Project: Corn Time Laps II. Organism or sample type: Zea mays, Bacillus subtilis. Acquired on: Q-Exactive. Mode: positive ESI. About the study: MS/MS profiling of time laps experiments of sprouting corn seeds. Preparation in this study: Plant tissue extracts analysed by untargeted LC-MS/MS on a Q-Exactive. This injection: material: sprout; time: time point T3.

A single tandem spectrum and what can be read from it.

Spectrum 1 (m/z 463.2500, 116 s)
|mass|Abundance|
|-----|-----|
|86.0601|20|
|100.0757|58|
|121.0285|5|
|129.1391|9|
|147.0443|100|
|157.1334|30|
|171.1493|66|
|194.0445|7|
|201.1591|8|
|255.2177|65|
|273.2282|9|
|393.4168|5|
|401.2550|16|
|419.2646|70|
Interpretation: By mass alone: 171.1493 C9H19N2O+, 157.1334 C8H17N2O+, 100.0757 C5H10NO+.
